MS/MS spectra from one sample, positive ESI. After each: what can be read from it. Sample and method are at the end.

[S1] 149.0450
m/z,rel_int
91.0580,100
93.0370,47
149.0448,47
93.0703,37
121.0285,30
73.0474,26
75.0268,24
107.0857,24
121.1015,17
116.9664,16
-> No confident match or formula. Observed at 172 s.

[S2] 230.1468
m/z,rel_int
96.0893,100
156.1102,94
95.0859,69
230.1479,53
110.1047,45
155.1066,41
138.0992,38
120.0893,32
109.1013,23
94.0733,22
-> Composition C12H21O4+; not identified further. The selected precursor is its M+1 isotope peak. Observed at 173 s.

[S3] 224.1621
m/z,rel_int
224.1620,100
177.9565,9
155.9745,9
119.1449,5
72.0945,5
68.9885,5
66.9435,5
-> Composition C11H23NNaO2+; not identified further. Another ion of the same compound would help confirm this. Observed at 174 s.

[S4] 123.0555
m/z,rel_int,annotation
123.0554,100,C6H7N2O+ precursor
67.0549,47,C5H7+ loss of CN2O
95.0859,21,
80.0500,21,C5H6N+ loss of HNCO
95.0496,15,
55.0550,11,C4H7+ loss of C2N2O
81.0702,10,
93.0702,7,
79.0547,5,
96.0447,4,C5H6NO+ loss of HCN
-> Likely Nicotinamide, NC(=O)c1cccnc1 (C6H6N2O, [M+H]+). Likely class: Pyridines and derivatives. (p = 0.78). Observed at 175 s.
Structure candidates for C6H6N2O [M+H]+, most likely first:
Nicotinamide, NC(=O)c1cccnc1 0.78
something else 0.22

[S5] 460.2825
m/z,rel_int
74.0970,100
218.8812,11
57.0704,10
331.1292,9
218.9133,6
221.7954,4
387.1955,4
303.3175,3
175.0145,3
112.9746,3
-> By mass alone: 74.0970 C4H12N+, 57.0704 C4H9+. Observed at 176 s.

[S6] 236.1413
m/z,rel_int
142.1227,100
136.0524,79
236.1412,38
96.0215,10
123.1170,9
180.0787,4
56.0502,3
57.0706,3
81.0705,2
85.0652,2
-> By mass alone: 142.1227 C8H16NO+, 123.1170 C9H15+. Observed at 177 s.

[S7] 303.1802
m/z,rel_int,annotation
155.1066,100,C9H15O2+ loss of C6H12O4
95.0859,65,C7H11+
303.1805,37,C15H27O6+ precursor
109.1016,33,C8H13+ loss of C7H14O6
229.1433,32,C12H21O4+ loss of C3H6O2
137.0959,25,C9H13O+ loss of C6H14O5
93.0705,14,C7H9+
119.0858,14,C9H11+ loss of C6H16O6
67.0547,13,C5H7+
57.0341,10,C3H5O+
-> C15H27O6+; most likely C15H26O6 as [M+H]+. No structure assigned. (p = 0.83). Observed at 180 s.

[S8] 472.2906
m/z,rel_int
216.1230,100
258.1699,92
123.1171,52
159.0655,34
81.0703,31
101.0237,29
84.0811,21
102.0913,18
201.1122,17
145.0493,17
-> Candidate ion formulas, none certain: C24H42NO8+ 0.90. If C24H42NO8+: fragment formulas: 258.1699 C13H24NO4+, 216.1230 C10H18NO4+, 201.1122 C10H17O4+, 159.0655 C7H11O4+, 145.0493 C6H9O4+, 123.1171 C9H15+, 101.0237 C4H5O3+, 81.0703 C6H9+. Observed at 186 s.

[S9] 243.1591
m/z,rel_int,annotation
141.1273,100,C9H17O+ loss of C4H6O3
129.0546,98,C6H9O3+ loss of C7H14O
57.0342,22,C3H5O+ loss of C10H18O3
218.1911,21,
55.0186,19,C3H3O+ loss of C10H20O3
169.1217,15,
243.1582,14,C13H23O4+ precursor
99.0806,13,C6H11O+ loss of C7H12O3
73.0287,11,C3H5O2+ loss of C10H18O2
71.0860,11,C5H11+ loss of C8H12O4
-> C13H23O4+; most likely C13H22O4 as [M+H]+. No structure assigned. (p = 0.75). Observed at 190 s.

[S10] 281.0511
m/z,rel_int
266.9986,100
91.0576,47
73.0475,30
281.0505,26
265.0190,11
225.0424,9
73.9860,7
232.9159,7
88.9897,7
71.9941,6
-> Likely siloxane background ion. (p = 0.95). Observed at 191 s.

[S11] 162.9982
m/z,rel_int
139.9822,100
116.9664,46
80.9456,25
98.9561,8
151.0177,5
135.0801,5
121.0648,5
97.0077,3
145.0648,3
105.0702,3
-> Likely inorganic or metal-containing ion. (p = 0.80). Observed at 191 s.

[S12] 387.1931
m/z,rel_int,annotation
175.0154,100,
331.1306,92,C17H19N2O5+ loss of C4H8
83.0496,26,C5H7O+
71.0496,21,C4H7O+
275.0682,20,
57.0704,20,C4H9+
231.0771,18,C12H11N2O3+ loss of C9H16O2
101.0599,12,C5H9O2+
218.9144,11,
227.0458,9,C12H7N2O3+ loss of C9H20O2
-> Ion formula probably C21H27N2O5+. (p = 0.75). Observed at 192 s.

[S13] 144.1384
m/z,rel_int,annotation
144.1382,100,C8H18NO+ precursor
88.0761,63,C4H10NO+ loss of C4H8
57.0705,35,C4H9+ loss of C4H9NO
74.0606,18,C3H8NO+ loss of C5H10
102.0919,14,C5H12NO+ loss of C3H6
71.0496,4,C4H7O+ loss of C4H11N
121.9660,4,
116.9721,4,
55.0551,3,C4H7+ loss of C4H11NO
71.0862,3,C5H11+ loss of C3H7NO
-> C8H18NO+; most likely C8H17NO as [M+H]+. No structure assigned. (p = 0.87). Observed at 192 s.

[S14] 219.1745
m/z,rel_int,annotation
219.1745,100,C15H23O+ precursor
203.1436,21,C14H19O+ loss of CH4
201.1636,5,C15H21+ loss of H2O
67.0183,4,C4H3O+ loss of C11H20
-> C15H23O+; most likely C15H22O as [M+H]+. No structure assigned. (p = 0.72). Observed at 196 s.
Structure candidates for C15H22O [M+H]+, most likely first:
2,2,3,4,5,6,7-heptamethyl-4H-1-benzofuran, CC1=C2OC(C)(C)C(C)=C2C(C)C(C)=C1C 0.12
1-(3-methylbuta-1,3-dien-2-yloxy)adamantane, C=C(C)C(=C)OC12CC3CC(CC(C3)C1)C2 0.06
something else 0.82

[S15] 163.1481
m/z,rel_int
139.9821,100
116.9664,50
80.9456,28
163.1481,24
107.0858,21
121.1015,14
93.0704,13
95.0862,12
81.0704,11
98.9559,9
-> Composition C12H19+; not identified further. Some main peaks are unassigned, so the spectrum may be mixed. Observed at 199 s.

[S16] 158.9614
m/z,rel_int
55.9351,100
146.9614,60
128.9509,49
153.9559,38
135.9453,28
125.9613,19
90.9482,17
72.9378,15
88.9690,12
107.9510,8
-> Likely inorganic or metal-containing ion. (p = 0.80). Observed at 203 s.

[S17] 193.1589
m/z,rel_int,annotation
193.1586,100,C13H21O+ precursor
137.0959,65,C9H13O+ loss of C4H8
175.1476,22,C13H19+ loss of H2O
109.1016,16,C8H13+ loss of C5H8O
164.9842,11,
135.1167,10,C10H15+ loss of C3H6O
151.1115,9,C10H15O+ loss of C3H6
-> C13H21O+; most likely C13H20O as [M+H]+. No structure assigned. (p = 0.85). Observed at 207 s.
Structure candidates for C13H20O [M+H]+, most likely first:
beta-ionone, CC(=O)C=CC1=C(C)CCCC1(C)C 0.36
3,5,5-trimethyl-6-(2-methylprop-1-enyl)cyclohex-3-en-1-one, CC(C)=CC1C(=O)CC(C)=CC1(C)C 0.04
something else 0.60

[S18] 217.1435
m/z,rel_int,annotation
125.0962,100,C8H13O+ loss of C3H8O3
55.0185,86,C3H3O+ loss of C8H18O3
55.0549,32,C4H7+ loss of C7H14O4
97.1017,19,C7H13+ loss of C4H8O4
199.1315,9,
69.0704,8,C5H9+ loss of C6H12O4
80.9484,7,
155.0703,6,C8H11O3+ loss of C3H10O
111.0444,5,C6H7O2+ loss of C5H14O2
164.1901,5,
-> Tentatively the lipid MG 8:1 (C11H20O4, [M+H]+). (p = 0.52). Observed at 210 s.

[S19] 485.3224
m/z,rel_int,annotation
116.1073,100,C6H14NO+
123.1171,21,C9H15+
485.3210,12,C25H45N2O7+ precursor
84.0810,10,C5H10N+
81.0704,10,C6H9+
76.0763,8,C3H10NO+
227.7895,4,
142.1235,4,
66.8894,3,
-> Ion formula probably C25H45N2O7+. (p = 0.76). Observed at 213 s.

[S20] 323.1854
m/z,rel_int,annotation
163.1117,100,C11H15O+ loss of C7H12O4
323.1854,25,C18H27O5+ precursor
83.0495,11,C5H7O+
149.0594,9,C9H9O2+ loss of C9H18O3
71.0497,9,C4H7O+
161.0802,9,
107.0491,7,C7H7O+
57.0704,6,C4H9+
101.0602,5,C5H9O2+
267.1213,4,
-> Ion formula probably C18H27O5+. (p = 0.60). Observed at 213 s.
Structure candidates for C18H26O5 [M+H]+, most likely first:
CC(C)(C)c1cc(CCC(=O)OCC2(CO)COC2)ccc1O (in silico) 0.14
something else 0.86

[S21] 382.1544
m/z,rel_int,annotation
250.1123,100,C11H16N5S+ (piece *n1cnc2c(NCC=C(C)C)nc(SC)nc21)
182.0493,85,
194.0493,36,
382.1545,22,C16H24N5O4S+ precursor
69.0703,4,C5H9+ (piece *CC=C(C)C)
303.3341,3,
191.9999,3,
192.8827,3,
66.0765,2,
-> Likely CSc1nc(NCC=C(C)C)c2ncn(C3OC(CO)C(O)C3O)c2n1 (C16H23N5O4S, [M+H]+). Likely class: Purine nucleosides. (p = 0.78). Observed at 215 s.
Structure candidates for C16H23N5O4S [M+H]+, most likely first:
CSc1nc(NCC=C(C)C)c2ncn(C3OC(CO)C(O)C3O)c2n1 0.78
something else 0.22

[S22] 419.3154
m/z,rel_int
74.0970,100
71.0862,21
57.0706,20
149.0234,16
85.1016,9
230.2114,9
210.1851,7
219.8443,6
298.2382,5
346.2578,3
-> C26H43O4+; most likely C26H42O4 as [M+H]+. No structure assigned. Some main peaks are unassigned, so the spectrum may be mixed. Observed at 217 s.

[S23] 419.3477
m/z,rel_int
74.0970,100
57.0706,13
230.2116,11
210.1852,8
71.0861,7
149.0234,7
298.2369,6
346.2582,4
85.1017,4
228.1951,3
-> By mass alone: 149.0234 C8H5O3+, 74.0970 C4H12N+, 71.0861 C5H11+. Candidate ion formulas, none certain: C22H47N2O5+ 0.22. Observed at 219 s.

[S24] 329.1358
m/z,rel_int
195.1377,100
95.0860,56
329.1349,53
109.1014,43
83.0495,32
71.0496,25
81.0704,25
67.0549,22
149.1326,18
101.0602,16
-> By mass alone: 149.1326 C11H17+, 109.1014 C8H13+, 101.0602 C5H9O2+, 95.0860 C7H11+, 83.0495 C5H7O+, 81.0704 C6H9+, 71.0496 C4H7O+. Observed at 219 s.

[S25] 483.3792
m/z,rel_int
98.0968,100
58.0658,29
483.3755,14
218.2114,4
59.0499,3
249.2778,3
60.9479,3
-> By mass alone: 98.0968 C6H12N+. Candidate ion formulas, none certain: C27H51N2O5+ 0.48. Observed at 220 s.

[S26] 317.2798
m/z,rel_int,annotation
74.0970,100,C4H12N+
57.0704,9,C4H9+
69.9563,4,
139.0668,4,
-> Ion formula probably C17H37N2O3+. (p = 0.89). Observed at 220 s.

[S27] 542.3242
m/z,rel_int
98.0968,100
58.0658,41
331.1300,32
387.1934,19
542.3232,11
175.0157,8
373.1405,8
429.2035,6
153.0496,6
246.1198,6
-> By mass alone: 98.0968 C6H12N+, 58.0658 C3H8N+. Observed at 221 s.

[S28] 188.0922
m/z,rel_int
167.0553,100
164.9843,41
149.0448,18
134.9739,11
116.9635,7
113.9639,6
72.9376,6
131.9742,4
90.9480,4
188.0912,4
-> Likely siloxane background ion. (p = 0.95). Observed at 221 s.

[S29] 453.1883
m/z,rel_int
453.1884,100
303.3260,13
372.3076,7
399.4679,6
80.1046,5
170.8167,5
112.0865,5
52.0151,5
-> Composition C24H30NaO7+; not identified further. Another ion of the same compound would help confirm this. Observed at 222 s.

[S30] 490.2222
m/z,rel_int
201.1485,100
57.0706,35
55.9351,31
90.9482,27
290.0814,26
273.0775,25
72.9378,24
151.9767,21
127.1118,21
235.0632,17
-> By mass alone: 127.1118 C8H15O+. Observed at 222 s.

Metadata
Organism: Escherichia coli
Mass spectrometer: Q Exactive HF
Genotype: wild type
Extract: ethyl acetate, resuspended in 50% methanol
Material: cell extract
Treatment: incubated with E. coli CutA
Strain: BW25113
Dataset: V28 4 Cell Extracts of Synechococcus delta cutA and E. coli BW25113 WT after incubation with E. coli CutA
Tags: Pulldown, CutA
Repository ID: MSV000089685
